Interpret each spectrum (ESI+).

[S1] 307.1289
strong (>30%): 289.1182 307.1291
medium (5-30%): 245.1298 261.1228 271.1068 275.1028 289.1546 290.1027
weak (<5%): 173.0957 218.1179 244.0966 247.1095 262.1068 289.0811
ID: Best ion formula, uncertain: C15H19N2O5+. It comes off at 3.1 min.
Peak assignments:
- 307.1291: C15H19N2O5+ precursor
- 290.1027: C15H16NO5+
- 289.1182: C15H17N2O4+
- 275.1028: C14H15N2O4+
- 262.1068: C14H16NO4+
- 261.1228: C14H17N2O3+
- 244.0966: C14H14NO3+
- 218.1179: C13H16NO2+
- 173.0957: C12H13O+

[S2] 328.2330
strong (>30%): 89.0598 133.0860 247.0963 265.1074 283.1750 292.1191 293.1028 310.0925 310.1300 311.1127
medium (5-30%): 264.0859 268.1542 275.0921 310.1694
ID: Likely formula C14H30O7 ([M+NH4]+, ion C14H34NO7+). It comes off at 3.1 min.

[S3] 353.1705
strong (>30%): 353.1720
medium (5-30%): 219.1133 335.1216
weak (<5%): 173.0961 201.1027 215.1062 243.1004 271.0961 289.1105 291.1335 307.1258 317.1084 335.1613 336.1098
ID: Best ion formula, uncertain: C17H25N2O6+. This scan alone may not settle the call. It comes off at 3.2 min.
Peak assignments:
- 353.1720: C17H25N2O6+ precursor
- 335.1613: C17H23N2O5+
- 291.1335: C15H19N2O4+
- 271.0961: C16H15O4+
- 219.1133: C12H15N2O2+
- 215.1062: C14H15O2+
- 201.1027: C12H13N2O+
- 173.0961: C12H13O+
Ranked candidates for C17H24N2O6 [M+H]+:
- CCn1c(=O)c(=O)n(CC(O)C(O)C(O)CO)c2cc(C)c(C)cc21 (0.16)
- COC(=O)CCN(CCOC(C)=O)c1cc(NC(C)=O)ccc1OC (0.05)
- none of these (0.79)

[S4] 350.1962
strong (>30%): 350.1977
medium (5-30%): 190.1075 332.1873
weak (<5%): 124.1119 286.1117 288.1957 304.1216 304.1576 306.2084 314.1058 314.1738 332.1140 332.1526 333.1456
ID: Best ion formula, uncertain: C19H28NO5+. This scan alone may not settle the call. It comes off at 3.2 min.

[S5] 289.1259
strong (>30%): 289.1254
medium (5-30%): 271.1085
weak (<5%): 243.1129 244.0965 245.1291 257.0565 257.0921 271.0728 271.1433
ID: The ion is C11H22NaO7+. Another ion of the same compound would help confirm this. It comes off at 3.5 min.

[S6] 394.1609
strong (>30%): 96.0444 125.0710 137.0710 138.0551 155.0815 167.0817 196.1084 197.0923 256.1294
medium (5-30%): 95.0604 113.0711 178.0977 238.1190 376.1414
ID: Best ion formula, uncertain: C18H24N3O7+. It comes off at 3.5 min.
Peak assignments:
- 256.1294: C11H18N3O4+
- 238.1190: C11H16N3O3+
- 197.0923: C9H13N2O3+
- 196.1084: C9H14N3O2+
- 178.0977: C9H12N3O+
- 167.0817: C8H11N2O2+
- 155.0815: C7H11N2O2+
- 138.0551: C7H8NO2+
- 137.0710: C7H9N2O+
- 125.0710: C6H9N2O+
- 113.0711: C5H9N2O+
- 96.0444: C5H6NO+
- 95.0604: C5H7N2+

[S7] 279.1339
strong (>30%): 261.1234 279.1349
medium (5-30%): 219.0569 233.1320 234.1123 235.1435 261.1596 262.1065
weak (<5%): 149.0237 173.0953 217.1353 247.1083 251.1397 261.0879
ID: Likely formula C14H18N2O4 ([M+H]+, ion C14H19N2O4+). This scan alone may not settle the call. It comes off at 3.2 min.
Peak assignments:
- 279.1349: C14H19N2O4+ precursor
- 261.1234: C14H17N2O3+
- 251.1397: C13H19N2O3+
- 247.1083: C13H15N2O3+
- 235.1435: C13H19N2O2+
- 234.1123: C13H16NO3+
- 173.0953: C12H13O+
- 149.0237: C8H5O3+
Ranked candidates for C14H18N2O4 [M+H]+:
- alpha-ribazole, Cc1cc2ncn(C3OC(CO)C(O)C3O)c2cc1C (0.10)
- none of these (0.90)

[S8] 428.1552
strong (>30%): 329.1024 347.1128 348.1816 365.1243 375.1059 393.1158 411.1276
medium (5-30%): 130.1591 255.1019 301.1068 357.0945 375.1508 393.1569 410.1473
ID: The ion is C19H26NO10+. It comes off at 3.2 min.
Peak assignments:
- 365.1243: C18H21O8+
- 347.1128: C18H19O7+
- 329.1024: C18H17O6+
- 301.1068: C17H17O5+
- 255.1019: C16H15O3+

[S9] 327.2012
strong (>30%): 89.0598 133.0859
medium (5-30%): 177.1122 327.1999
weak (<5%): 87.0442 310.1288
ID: Likely heptaethylene glycol, OCCOCCOCCOCCOCCOCCOCCO or a close isomer (C14H30O8, [M+H]+). It comes off at 3.4 min.
Peak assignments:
- 327.1999: C14H31O8+ precursor
- 177.1122: C8H17O4+
- 133.0859: C6H13O3+
- 89.0598: C4H9O2+
Ranked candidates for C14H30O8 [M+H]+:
- heptaethylene glycol, OCCOCCOCCOCCOCCOCCOCCO (0.14)
- none of these (0.86)

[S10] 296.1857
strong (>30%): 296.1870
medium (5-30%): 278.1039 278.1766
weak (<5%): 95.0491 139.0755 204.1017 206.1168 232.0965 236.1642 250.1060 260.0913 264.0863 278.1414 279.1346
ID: Best ion formula, uncertain: C16H26NO4+. It comes off at 3.1 min.

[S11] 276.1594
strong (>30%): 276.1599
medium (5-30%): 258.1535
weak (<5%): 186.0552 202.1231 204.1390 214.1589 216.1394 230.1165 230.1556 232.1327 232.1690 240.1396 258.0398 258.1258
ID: Best ion formula, uncertain: C16H22NO3+. It comes off at 3.1 min.

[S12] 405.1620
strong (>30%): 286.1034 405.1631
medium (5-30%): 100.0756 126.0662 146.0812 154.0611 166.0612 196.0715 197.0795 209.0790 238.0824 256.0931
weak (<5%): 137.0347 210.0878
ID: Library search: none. Formula candidates: C15H25N4O9+ (94% of fragment height). Top candidate: [M+H]+ of C15H24N4O9. If C15H25N4O9+: assigned ions: 286.1034 C11H16N3O6+, 256.0931 C10H14N3O5+, 238.0824 C10H12N3O4+, 196.0715 C8H10N3O3+, 166.0612 C7H8N3O2+, 154.0611 C6H8N3O2+, 146.0812 C6H12NO3+, 137.0347 C6H5N2O2+, 126.0662 C5H8N3O+, 100.0756 C5H10NO+. It comes off at 3.1 min.

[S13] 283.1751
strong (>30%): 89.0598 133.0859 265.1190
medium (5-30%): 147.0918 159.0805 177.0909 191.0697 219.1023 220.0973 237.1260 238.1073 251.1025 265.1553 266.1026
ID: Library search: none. No formula scored well. Small ions: 147.0918 C9H11N2+, 133.0859 C6H13O3+, 89.0598 C4H9O2+. Possible markers: 133.0859 (polyethylene glycol unit), 89.0598 (polyethylene glycol unit). It comes off at 3.1 min.

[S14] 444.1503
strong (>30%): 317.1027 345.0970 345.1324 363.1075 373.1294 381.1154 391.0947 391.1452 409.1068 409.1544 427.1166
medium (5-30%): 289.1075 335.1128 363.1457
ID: Likely formula C19H22O11 ([M+NH4]+, ion C19H26NO11+). It comes off at 3.3 min.

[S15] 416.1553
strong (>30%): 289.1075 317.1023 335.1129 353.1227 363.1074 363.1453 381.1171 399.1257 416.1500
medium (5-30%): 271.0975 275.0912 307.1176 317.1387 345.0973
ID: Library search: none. Formula candidates: C18H26NO10+ (65% of fragment height). Top candidate: [M+NH4]+ of C18H22O10. If C18H26NO10+: main product ions: 363.1074 C18H19O8+, 353.1227 C17H21O8+, 345.0973 C18H17O7+, 335.1129 C17H19O7+, 317.1023 C17H17O6+, 307.1176 C16H19O6+, 289.1075 C16H17O5+, 275.0912 C15H15O5+, 271.0975 C16H15O4+. It comes off at 3.2 min.

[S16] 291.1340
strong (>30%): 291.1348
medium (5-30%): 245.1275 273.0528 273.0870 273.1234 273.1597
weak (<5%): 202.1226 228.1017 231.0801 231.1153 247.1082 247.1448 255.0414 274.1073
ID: Likely formula C15H18N2O4 ([M+H]+, ion C15H19N2O4+). It comes off at 3.2 min.
Peak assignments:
- 291.1348: C15H19N2O4+ precursor
- 274.1073: C15H16NO4+
- 273.1234: C15H17N2O3+
- 247.1448: C14H19N2O2+
- 247.1082: C13H15N2O3+
- 228.1017: C14H14NO2+
- 202.1226: C13H16NO+

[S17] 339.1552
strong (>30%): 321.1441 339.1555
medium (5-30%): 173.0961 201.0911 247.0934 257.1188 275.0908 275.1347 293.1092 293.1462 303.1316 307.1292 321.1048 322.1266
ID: The ion is C16H23N2O6+. This scan alone may not settle the call. It comes off at 3.2 min.
Peak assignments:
- 339.1555: C16H23N2O6+ precursor
- 321.1441: C16H21N2O5+
- 307.1292: C15H19N2O5+
- 275.0908: C15H15O5+
- 247.0934: C9H15N2O6+
- 201.0911: C13H13O2+
- 173.0961: C12H13O+
Ranked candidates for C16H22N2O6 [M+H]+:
- Pyriferine b, C=C1CCC(OC)C(=O)C1=C(O)C1(C)NC(=O)CCC(N)C(=O)O1 (0.11)
- none of these (0.89)

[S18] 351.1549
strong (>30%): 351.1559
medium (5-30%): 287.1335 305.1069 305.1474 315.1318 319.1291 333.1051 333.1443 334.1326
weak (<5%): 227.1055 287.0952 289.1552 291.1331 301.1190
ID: Best ion formula, uncertain: C17H23N2O6+. It comes off at 3.3 min.

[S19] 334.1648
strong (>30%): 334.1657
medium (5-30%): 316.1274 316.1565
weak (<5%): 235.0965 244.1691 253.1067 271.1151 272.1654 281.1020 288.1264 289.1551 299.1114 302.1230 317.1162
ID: Best ion formula, uncertain: C18H24NO5+. This scan alone may not settle the call. It comes off at 3.1 min.

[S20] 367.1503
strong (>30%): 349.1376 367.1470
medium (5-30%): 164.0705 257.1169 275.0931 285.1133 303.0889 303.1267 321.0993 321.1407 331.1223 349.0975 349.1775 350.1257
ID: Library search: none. No formula scored well. Losses from the precursor: C8H13NO5 to 164.0705. It comes off at 3.3 min.

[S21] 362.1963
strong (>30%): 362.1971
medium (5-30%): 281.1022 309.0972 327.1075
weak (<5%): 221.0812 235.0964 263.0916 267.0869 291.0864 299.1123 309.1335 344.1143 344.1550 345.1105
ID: Best ion formula, uncertain: C20H28NO5+. It comes off at 3.3 min.

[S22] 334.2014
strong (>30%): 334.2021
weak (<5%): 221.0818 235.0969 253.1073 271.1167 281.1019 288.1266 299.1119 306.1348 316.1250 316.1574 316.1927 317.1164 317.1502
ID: Best ion formula, uncertain: C19H28NO4+. It comes off at 3.3 min.

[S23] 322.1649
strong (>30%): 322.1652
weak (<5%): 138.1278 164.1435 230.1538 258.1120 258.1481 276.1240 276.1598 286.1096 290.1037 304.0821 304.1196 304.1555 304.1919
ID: Likely formula C17H23NO5 ([M+H]+, ion C17H24NO5+). It comes off at 3.4 min.
Peak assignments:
- 322.1652: C17H24NO5+ precursor
- 304.1555: C17H22NO4+
- 276.1598: C16H22NO3+
- 276.1240: C15H18NO4+
- 258.1481: C16H20NO2+
- 258.1120: C15H16NO3+
- 230.1538: C15H20NO+
- 164.1435: C11H18N+
- 138.1278: C9H16N+

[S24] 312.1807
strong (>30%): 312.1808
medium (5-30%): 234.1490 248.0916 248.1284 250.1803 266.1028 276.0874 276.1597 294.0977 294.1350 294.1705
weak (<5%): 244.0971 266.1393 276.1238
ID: Best ion formula, uncertain: C16H26NO5+. It comes off at 3.3 min.
Peak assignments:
- 312.1808: C16H26NO5+ precursor
- 294.1705: C16H24NO4+
- 276.1597: C16H22NO3+
- 266.1393: C14H20NO4+
- 250.1803: C15H24NO2+
- 248.1284: C14H18NO3+
- 234.1490: C14H20NO2+

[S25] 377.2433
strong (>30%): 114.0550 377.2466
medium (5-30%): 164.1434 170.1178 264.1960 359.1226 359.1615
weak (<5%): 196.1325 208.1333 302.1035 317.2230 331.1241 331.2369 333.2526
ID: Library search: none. Formula candidates: C21H33N2O4+ (61% of fragment height). Top candidate: [M+H]+ of C21H32N2O4. If C21H33N2O4+: main product ions: 317.2230 C19H29N2O2+, 264.1960 C16H26NO2+, 208.1333 C12H18NO2+, 170.1178 C9H16NO2+, 164.1434 C11H18N+, 114.0550 C5H8NO2+. It comes off at 3.4 min.

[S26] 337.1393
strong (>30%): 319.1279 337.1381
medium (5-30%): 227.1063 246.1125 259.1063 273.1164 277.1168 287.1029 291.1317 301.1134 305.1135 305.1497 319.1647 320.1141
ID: Best ion formula, uncertain: C16H21N2O6+. This scan alone may not settle the call. It comes off at 3.4 min.

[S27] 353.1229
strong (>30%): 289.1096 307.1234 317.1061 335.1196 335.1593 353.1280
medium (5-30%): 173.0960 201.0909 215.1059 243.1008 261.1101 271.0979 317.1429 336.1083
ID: Best ion formula, uncertain: C17H21O8+. It comes off at 3.4 min.

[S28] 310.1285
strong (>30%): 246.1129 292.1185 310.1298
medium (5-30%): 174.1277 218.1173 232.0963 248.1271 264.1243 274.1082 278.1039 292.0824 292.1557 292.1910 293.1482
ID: Likely formula C15H19NO6 ([M+H]+, ion C15H20NO6+). It comes off at 3.4 min.
Peak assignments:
- 310.1298: C15H20NO6+ precursor
- 292.1185: C15H18NO5+
- 274.1082: C15H16NO4+
- 246.1129: C14H16NO3+
- 232.0963: C13H14NO3+
- 218.1173: C13H16NO2+
- 174.1277: C12H16N+

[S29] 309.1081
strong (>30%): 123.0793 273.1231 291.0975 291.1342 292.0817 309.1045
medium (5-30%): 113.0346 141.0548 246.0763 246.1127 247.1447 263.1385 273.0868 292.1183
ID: Best ion formula, uncertain: C14H17N2O6+. It comes off at 3.1 min.
Peak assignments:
- 292.0817: C14H14NO6+
- 291.0975: C14H15N2O5+
- 273.0868: C14H13N2O4+
- 246.0763: C13H12NO4+
- 141.0548: C7H9O3+
- 113.0346: C4H5N2O2+

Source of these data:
Source given for the study: environmental samples
Acquired on: Q Exactive
Sample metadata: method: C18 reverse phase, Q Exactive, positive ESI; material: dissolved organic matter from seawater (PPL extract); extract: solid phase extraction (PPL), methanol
Data set: Lab ETNP 2017 and 2018
